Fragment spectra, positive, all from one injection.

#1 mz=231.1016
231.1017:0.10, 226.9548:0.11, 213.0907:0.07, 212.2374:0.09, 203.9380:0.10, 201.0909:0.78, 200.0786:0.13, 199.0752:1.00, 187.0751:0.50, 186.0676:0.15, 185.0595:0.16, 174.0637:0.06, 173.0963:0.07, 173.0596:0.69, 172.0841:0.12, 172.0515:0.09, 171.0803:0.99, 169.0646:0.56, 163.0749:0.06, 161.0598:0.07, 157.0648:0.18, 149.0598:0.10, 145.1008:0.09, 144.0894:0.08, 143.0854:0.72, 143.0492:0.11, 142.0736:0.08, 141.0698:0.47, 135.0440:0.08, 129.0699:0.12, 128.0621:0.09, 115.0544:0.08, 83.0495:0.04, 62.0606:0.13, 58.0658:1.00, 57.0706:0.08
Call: Small ions: 143.0854 C11H11+, 141.0698 C11H9+, 129.0699 C10H9+, 115.0544 C9H7+, 62.0606 C2H8NO+. No confident formula. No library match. Observed at 4.6 min.

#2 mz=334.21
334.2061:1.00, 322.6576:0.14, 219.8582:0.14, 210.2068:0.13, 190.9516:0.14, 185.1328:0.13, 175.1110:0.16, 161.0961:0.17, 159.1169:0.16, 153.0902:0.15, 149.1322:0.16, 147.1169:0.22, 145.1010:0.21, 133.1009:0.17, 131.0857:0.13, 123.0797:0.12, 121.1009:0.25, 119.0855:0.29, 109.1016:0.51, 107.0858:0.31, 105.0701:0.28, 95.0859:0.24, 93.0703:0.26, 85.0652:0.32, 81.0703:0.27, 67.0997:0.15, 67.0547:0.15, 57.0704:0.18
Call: Ion formula probably C20H29O4+. The selected precursor is its M+1 isotope peak. Confidence 0.53. Observed at 4.7 min.

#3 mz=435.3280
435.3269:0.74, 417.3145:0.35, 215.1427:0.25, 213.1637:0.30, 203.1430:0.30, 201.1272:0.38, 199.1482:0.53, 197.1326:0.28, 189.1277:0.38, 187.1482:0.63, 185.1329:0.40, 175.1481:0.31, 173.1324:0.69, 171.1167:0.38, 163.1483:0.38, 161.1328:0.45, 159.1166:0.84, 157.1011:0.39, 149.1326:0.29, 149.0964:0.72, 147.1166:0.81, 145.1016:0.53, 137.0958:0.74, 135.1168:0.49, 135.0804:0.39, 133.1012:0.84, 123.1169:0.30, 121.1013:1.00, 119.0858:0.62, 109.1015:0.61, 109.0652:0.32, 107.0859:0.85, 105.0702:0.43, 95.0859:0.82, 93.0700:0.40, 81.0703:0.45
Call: Small ions: 173.1324 C13H17+, 171.1167 C13H15+, 163.1483 C12H19+, 161.1328 C12H17+, 157.1011 C12H13+, 149.0964 C10H13O+, 137.0958 C9H13O+, 135.0804 C9H11O+, 119.0858 C9H11+, 109.1015 C8H13+, 109.0652 C7H9O+, 107.0859 C8H11+, 105.0702 C8H9+, 95.0859 C7H11+, 93.0700 C7H9+, 81.0703 C6H9+. No confident formula. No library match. Observed at 4.7 min.

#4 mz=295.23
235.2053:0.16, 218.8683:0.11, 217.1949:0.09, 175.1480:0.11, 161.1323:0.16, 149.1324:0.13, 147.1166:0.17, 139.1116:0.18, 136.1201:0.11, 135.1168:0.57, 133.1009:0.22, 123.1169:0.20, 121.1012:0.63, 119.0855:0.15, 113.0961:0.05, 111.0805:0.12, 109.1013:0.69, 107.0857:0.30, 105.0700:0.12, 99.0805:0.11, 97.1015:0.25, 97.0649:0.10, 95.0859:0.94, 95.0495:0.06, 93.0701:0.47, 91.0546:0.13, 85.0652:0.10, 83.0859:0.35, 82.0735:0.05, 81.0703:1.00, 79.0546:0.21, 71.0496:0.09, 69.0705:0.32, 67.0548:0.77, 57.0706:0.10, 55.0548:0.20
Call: Small ions: 95.0859 C7H11+, 95.0495 C6H7O+, 93.0701 C7H9+, 91.0546 C7H7+, 85.0652 C5H9O+, 83.0859 C6H11+, 81.0703 C6H9+, 79.0546 C6H7+, 71.0496 C4H7O+, 69.0705 C5H9+, 67.0548 C5H7+, 55.0548 C4H7+. No confident formula. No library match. Observed at 4.7 min.

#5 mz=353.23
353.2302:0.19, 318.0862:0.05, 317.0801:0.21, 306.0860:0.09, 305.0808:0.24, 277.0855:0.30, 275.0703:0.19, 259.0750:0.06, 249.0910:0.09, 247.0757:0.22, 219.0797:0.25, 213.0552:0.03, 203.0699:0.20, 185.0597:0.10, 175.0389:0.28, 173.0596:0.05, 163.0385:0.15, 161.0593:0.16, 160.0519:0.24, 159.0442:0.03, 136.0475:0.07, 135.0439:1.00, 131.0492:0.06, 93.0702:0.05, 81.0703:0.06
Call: Likely metal adduct ion. Confidence 0.51. Observed at 4.7 min.

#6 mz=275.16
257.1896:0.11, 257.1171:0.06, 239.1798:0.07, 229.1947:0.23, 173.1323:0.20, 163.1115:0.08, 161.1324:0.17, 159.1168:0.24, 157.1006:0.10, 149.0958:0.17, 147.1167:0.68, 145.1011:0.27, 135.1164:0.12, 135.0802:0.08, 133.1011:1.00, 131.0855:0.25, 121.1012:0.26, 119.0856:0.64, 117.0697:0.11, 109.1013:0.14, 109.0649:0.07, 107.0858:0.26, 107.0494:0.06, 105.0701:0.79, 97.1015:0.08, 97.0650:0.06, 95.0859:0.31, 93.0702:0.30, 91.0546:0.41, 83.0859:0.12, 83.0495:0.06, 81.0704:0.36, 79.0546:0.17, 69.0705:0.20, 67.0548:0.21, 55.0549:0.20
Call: Small ions: 163.1115 C11H15O+, 161.1324 C12H17+, 135.0802 C9H11O+, 119.0856 C9H11+, 109.1013 C8H13+, 109.0649 C7H9O+, 107.0858 C8H11+, 107.0494 C7H7O+, 97.1015 C7H13+, 97.0650 C6H9O+, 95.0859 C7H11+, 93.0702 C7H9+, 83.0859 C6H11+, 83.0495 C5H7O+, 81.0704 C6H9+, 79.0546 C6H7+, 69.0705 C5H9+, 67.0548 C5H7+. No confident formula. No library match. Observed at 4.7 min.

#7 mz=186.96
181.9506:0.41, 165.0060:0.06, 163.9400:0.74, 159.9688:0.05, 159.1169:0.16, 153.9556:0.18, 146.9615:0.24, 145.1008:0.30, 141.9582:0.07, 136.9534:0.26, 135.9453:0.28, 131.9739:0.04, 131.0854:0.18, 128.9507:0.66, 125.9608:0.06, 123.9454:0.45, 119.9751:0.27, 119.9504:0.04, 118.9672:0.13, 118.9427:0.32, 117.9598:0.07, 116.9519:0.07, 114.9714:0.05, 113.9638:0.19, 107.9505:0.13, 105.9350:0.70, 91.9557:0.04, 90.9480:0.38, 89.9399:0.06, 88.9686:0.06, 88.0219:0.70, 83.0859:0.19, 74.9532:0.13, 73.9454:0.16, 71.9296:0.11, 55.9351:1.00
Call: Likely inorganic or metal-containing ion. Confidence 0.80. Observed at 4.7 min.

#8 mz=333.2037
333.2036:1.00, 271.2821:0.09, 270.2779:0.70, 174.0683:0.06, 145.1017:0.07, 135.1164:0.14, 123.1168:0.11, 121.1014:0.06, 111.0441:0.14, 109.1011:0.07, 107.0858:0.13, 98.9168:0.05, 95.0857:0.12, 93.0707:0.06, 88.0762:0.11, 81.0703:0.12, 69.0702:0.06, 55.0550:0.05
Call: Small ions: 111.0441 C6H7O2+, 109.1011 C8H13+, 107.0858 C8H11+, 95.0857 C7H11+, 88.0762 C4H10NO+, 81.0703 C6H9+, 69.0702 C5H9+. No confident formula. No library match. Observed at 4.7 min.

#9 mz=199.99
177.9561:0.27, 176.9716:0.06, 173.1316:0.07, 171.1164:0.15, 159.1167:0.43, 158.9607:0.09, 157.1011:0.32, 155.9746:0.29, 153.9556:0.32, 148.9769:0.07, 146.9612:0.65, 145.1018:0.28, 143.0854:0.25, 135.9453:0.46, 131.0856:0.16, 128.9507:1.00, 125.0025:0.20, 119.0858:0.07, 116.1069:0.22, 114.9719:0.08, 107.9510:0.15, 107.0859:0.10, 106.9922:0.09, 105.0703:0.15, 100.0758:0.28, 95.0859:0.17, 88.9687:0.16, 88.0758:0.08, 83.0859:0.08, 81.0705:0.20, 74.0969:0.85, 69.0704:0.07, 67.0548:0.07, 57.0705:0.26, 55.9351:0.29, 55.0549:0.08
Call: Likely iron adduct ion: FeC4H13O3Cl+. Confidence 0.94. Observed at 4.7 min.

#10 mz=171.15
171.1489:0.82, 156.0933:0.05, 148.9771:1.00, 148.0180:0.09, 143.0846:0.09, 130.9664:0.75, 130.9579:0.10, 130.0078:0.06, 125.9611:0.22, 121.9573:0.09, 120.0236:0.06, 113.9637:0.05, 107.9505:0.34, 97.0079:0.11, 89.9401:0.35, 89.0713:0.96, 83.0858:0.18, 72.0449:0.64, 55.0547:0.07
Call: Small ions: 89.0713 C3H9N2O+, 83.0858 C6H11+, 72.0449 C3H6NO+, 55.0547 C4H7+. No confident formula. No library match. Observed at 4.8 min.

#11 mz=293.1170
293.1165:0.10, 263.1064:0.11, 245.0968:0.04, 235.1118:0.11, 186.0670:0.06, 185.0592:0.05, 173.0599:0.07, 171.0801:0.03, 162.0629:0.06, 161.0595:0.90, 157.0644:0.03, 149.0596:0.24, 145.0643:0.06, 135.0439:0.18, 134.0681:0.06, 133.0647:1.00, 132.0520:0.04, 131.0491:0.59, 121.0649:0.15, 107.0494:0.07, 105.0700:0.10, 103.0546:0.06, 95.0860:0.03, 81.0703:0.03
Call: Small ions: 121.0649 C8H9O+, 107.0494 C7H7O+, 105.0700 C8H9+, 103.0546 C8H7+. No confident formula. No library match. Observed at 4.8 min.

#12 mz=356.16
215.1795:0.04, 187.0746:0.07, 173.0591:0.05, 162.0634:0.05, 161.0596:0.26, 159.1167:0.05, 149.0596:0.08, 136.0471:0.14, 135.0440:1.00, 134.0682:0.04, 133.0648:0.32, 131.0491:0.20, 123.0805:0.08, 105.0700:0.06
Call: Small ions: 123.0805 C8H11O+, 105.0700 C8H9+. No confident formula. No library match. Observed at 4.8 min.

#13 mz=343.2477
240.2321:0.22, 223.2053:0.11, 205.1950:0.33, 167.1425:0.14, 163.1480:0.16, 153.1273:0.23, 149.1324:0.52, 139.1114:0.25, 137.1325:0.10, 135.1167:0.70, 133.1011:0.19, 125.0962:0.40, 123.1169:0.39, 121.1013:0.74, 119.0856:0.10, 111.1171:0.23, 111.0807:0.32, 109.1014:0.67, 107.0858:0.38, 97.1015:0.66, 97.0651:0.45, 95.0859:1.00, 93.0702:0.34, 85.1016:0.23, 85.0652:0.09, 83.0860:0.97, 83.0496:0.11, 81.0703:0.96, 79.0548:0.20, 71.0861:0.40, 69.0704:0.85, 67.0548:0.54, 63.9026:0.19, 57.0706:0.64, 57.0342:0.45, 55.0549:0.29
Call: Small ions: 163.1480 C12H19+, 153.1273 C10H17O+, 137.1325 C10H17+, 125.0962 C8H13O+, 119.0856 C9H11+, 111.1171 C8H15+, 111.0807 C7H11O+, 109.1014 C8H13+, 107.0858 C8H11+, 97.1015 C7H13+, 97.0651 C6H9O+, 95.0859 C7H11+, 93.0702 C7H9+, 85.1016 C6H13+, 85.0652 C5H9O+, 83.0860 C6H11+, 83.0496 C5H7O+, 81.0703 C6H9+, 79.0548 C6H7+, 71.0861 C5H11+, 69.0704 C5H9+, 67.0548 C5H7+. No confident formula. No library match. Observed at 4.8 min.

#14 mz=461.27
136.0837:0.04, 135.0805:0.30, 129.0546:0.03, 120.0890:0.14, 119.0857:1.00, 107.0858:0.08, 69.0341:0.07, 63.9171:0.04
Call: Small ions: 135.0805 C9H11O+, 119.0857 C9H11+, 107.0858 C8H11+, 69.0341 C4H5O+. No confident formula. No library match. Observed at 4.9 min.

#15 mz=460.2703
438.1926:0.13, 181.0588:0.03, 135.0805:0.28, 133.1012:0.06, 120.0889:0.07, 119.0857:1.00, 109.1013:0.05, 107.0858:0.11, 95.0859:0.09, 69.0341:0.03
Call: Small ions: 135.0805 C9H11O+, 119.0857 C9H11+, 109.1013 C8H13+, 107.0858 C8H11+, 95.0859 C7H11+. No confident formula. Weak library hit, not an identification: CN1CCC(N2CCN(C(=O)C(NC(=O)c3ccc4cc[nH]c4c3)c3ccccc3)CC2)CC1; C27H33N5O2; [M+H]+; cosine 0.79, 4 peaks. Observed at 4.9 min.

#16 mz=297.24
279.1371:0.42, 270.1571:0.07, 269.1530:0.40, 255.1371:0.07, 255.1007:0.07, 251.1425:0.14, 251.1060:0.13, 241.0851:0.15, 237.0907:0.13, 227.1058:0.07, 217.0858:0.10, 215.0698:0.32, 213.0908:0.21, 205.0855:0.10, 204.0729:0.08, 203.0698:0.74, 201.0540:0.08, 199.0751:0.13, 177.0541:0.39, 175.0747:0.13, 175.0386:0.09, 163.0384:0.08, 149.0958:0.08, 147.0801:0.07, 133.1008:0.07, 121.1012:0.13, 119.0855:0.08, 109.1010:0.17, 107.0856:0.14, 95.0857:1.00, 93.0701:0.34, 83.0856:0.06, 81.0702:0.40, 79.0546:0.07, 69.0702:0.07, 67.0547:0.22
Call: Small ions: 95.0857 C7H11+, 93.0701 C7H9+, 83.0856 C6H11+, 81.0702 C6H9+, 79.0546 C6H7+, 69.0702 C5H9+, 67.0547 C5H7+. No confident formula. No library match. Observed at 4.9 min.

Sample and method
Organism or sample type: Euphorbiaceae
Instrument: Q-Exactive Plus
Preparation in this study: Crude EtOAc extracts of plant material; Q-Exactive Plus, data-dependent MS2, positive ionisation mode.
Method: Q-Exactive Plus, ddMS2, positive mode
Extract: ethyl acetate
Setting: New Caledonia
Material: plant crude extract
Dataset: New Caledonian Euphorbiaceae part1
